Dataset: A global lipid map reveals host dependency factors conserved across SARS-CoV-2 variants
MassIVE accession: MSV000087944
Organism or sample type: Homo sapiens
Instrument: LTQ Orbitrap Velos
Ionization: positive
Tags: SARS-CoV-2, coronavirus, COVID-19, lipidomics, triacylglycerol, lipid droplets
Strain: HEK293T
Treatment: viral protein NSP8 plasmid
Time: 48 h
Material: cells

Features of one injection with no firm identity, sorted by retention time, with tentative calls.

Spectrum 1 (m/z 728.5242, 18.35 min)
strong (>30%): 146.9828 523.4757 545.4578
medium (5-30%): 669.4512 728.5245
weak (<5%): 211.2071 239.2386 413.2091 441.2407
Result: C38H76NNaO8P+; most likely C38H76NO8P as [M+Na]+. No structure assigned. Likely class: Glycerophospholipids. Estimated probability 0.90.
Peaks:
146.9828 = C2H5NaO4P+
523.4757 = C33H63O4+
669.4512 = C35H67NaO8P+ (C3H9N lost)
728.5245 = C38H76NNaO8P+ (precursor)

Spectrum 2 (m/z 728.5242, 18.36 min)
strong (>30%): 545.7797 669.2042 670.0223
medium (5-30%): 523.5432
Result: Composition C38H76NNaO8P+; not identified further. A better scan would help confirm this. Much of the strong signal is not assigned to this ion.

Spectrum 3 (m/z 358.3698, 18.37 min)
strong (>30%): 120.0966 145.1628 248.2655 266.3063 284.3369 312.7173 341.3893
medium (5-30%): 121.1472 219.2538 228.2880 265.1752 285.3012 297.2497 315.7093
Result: Best ion formula, uncertain: C22H48NO2+.

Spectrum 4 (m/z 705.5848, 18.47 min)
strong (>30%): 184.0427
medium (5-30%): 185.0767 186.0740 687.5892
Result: Best ion formula, uncertain: C47H77O4+. A better scan would help confirm this. Much of the strong signal is not assigned to this ion.

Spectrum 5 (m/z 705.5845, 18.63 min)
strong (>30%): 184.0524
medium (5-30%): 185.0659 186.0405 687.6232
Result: Best ion formula, uncertain: C47H77O4+.
Peaks:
184.0524 = C12H8O2+•

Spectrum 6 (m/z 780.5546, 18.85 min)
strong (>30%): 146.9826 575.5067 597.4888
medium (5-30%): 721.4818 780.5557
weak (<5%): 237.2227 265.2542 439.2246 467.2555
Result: C42H80NNaO8P+; most likely C42H80NO8P as [M+Na]+. No structure assigned. Likely class: Glycerophospholipids. Estimated probability 0.83.
Peaks:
146.9826 = C2H5NaO4P+
439.2246 = C21H37NaO6P+
575.5067 = C37H67O4+
721.4818 = C39H71NaO8P+ (C3H9N lost)
780.5557 = C42H80NNaO8P+ (precursor)

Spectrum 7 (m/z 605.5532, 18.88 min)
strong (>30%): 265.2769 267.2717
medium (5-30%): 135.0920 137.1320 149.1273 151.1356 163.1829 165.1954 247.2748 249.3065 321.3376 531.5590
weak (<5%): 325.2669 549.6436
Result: Best ion formula, uncertain: C39H73O4+. A better scan would help confirm this. Much of the strong signal is not assigned to this ion.

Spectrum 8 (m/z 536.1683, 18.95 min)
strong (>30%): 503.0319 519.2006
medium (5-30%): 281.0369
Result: Reads as siloxane background ion. A better scan would help confirm this. Estimated probability 0.93.

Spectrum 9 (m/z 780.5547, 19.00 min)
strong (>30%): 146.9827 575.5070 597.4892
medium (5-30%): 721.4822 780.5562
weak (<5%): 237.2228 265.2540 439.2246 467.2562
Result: C42H80NNaO8P+; most likely C42H80NO8P as [M+Na]+. No structure assigned. Likely class: Glycerophospholipids. Estimated probability 0.83.
Peaks:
146.9827 = C2H5NaO4P+
575.5070 = C37H67O4+
721.4822 = C39H71NaO8P+ (C3H9N lost)
780.5562 = C42H80NNaO8P+ (precursor)

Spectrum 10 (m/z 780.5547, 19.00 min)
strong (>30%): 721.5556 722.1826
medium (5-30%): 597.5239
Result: C42H80NNaO8P+; most likely C42H80NO8P as [M+Na]+. No structure assigned. Likely class: Glycerophospholipids. A better scan would help confirm this. Estimated probability 0.78.
Peaks:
597.5239 = C38H70NaO3+
721.5556 = C41H79NaO6P+ (CHNO2 lost)

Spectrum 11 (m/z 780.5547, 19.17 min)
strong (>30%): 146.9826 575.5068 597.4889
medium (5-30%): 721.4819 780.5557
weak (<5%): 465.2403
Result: C42H80NNaO8P+; most likely C42H80NO8P as [M+Na]+. No structure assigned. Likely class: Glycerophospholipids. Estimated probability 0.83.
Peaks:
146.9826 = C2H5NaO4P+
575.5068 = C37H67O4+
721.4819 = C39H71NaO8P+ (C3H9N lost)
780.5557 = C42H80NNaO8P+ (precursor)

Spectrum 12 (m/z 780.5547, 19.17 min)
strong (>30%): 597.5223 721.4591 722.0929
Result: Best ion formula, uncertain: C42H80NNaO8P+.

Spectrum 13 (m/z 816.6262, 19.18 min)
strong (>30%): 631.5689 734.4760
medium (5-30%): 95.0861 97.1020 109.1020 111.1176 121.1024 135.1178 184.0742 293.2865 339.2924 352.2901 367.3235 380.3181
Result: By mass alone: 135.1178 C10H15+, 121.1024 C9H13+, 111.1176 C8H15+, 109.1020 C8H13+, 97.1020 C7H13+, 95.0861 C7H11+.

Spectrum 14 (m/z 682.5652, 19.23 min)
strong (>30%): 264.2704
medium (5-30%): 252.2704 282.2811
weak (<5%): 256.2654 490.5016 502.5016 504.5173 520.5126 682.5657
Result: Likely the lipid HexCer 34:1;O2 (C40H77NO8, [M+H-H2O]+). Estimated probability 0.81.
Peaks:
252.2704 = C17H34N+
264.2704 = C18H34N+
282.2811 = C18H36NO+
504.5173 = C34H66NO+
682.5657 = C40H76NO7+ (precursor)

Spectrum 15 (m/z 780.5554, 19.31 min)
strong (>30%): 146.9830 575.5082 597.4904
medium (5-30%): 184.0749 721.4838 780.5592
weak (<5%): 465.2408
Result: C42H80NNaO8P+; most likely C42H80NO8P as [M+Na]+. No structure assigned. Likely class: Glycerophospholipids. Estimated probability 0.83.
Peaks:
146.9830 = C2H5NaO4P+
575.5082 = C37H67O4+
721.4838 = C39H71NaO8P+ (C3H9N lost)
780.5592 = C42H80NNaO8P+ (precursor)

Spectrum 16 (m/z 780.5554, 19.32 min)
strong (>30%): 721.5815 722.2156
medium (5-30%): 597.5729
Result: Best ion formula, uncertain: C42H80NNaO8P+. A better scan would help confirm this.

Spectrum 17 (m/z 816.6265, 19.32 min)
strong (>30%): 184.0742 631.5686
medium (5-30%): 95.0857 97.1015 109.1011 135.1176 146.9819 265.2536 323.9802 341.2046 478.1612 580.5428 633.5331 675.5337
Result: Best ion formula, uncertain: C44H87N3O8P+. Another ion of the same compound would help confirm this. Estimated probability 0.52.
Peaks:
95.0857 = C7H11+
97.1015 = C7H13+
109.1011 = C8H13+
135.1176 = C10H15+
184.0742 = C5H15NO4P+
265.2536 = C18H33O+
580.5428 = C35H70N3O3+
631.5686 = C41H75O4+

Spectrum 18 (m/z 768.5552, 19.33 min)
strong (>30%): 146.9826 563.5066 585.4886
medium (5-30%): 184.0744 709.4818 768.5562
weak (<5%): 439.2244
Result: C41H80NNaO8P+; most likely C41H80NO8P as [M+Na]+. No structure assigned. Likely class: Glycerophospholipids. Estimated probability 0.74.
Peaks:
146.9826 = C2H5NaO4P+
563.5066 = C36H67O4+
585.4886 = C36H66NaO4+
709.4818 = C38H71NaO8P+ (C3H9N lost)
768.5562 = C41H80NNaO8P+ (precursor)

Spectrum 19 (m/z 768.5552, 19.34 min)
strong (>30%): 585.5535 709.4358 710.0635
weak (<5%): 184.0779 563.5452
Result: Best ion formula, uncertain: C41H80NNaO8P+. Much of the strong signal is not assigned to this ion.

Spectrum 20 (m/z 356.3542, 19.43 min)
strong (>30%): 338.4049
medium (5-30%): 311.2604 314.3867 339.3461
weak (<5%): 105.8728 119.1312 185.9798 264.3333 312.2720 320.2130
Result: Composition C22H46NO2+; not identified further. Much of the strong signal is not assigned to this ion.

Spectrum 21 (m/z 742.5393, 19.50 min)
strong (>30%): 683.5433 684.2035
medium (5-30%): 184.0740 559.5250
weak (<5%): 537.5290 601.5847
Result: Best ion formula, uncertain: C39H78NNaO8P+. A better scan would help confirm this.

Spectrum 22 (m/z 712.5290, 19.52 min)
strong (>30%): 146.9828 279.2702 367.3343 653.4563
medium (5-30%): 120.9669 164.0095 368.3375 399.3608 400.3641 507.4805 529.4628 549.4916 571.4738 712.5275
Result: Likely the lipid PC O-30:1 (C38H76NO7P, [M+Na]+). Estimated probability 0.85.
Peaks:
146.9828 = C2H5NaO4P+
164.0095 = C2H8NNaO4P+
279.2702 = C19H35O+
399.3608 = C26H48NaO+
507.4805 = C33H63O3+
549.4916 = C35H65O4+
653.4563 = C35H67NaO7P+ (C3H9N lost)
712.5275 = C38H76NNaO7P+ (precursor)

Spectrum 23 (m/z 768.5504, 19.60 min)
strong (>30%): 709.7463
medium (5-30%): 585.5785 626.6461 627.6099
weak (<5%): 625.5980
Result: Best ion formula, uncertain: C43H77NO8P+. What was isolated is the M+2 isotope of that ion.

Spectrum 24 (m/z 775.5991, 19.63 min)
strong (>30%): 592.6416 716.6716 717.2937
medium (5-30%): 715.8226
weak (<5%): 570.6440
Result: Best ion formula, uncertain: C42H84N2O8P+. A better scan would help confirm this. Much of the strong signal is not assigned to this ion.

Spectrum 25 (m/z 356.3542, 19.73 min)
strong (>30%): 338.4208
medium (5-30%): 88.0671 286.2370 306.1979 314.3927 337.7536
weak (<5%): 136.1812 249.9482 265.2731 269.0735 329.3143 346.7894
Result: Composition C22H46NO2+; not identified further. Much of the strong signal is not assigned to this ion.

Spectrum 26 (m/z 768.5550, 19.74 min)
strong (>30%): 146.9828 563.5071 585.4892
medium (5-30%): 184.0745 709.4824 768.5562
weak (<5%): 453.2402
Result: C41H80NNaO8P+; most likely C41H80NO8P as [M+Na]+. No structure assigned. Likely class: Glycerophospholipids. Estimated probability 0.74.
Peaks:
146.9828 = C2H5NaO4P+
563.5071 = C36H67O4+
709.4824 = C38H71NaO8P+ (C3H9N lost)
768.5562 = C41H80NNaO8P+ (precursor)

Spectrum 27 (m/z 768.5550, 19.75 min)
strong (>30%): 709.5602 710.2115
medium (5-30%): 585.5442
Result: Best ion formula, uncertain: C41H80NNaO8P+. A better scan would help confirm this.

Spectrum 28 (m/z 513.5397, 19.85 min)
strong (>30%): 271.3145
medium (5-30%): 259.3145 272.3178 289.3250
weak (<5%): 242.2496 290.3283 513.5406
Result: Reads as inorganic or metal-containing ion. A better scan would help confirm this. Estimated probability 0.78.

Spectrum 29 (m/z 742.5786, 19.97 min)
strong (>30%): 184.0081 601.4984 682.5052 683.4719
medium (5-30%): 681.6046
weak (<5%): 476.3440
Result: Best ion formula, uncertain: C42H81NO7P+. A better scan would help confirm this. Estimated probability 0.73.
Peaks:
601.4984 = C35H70O5P+
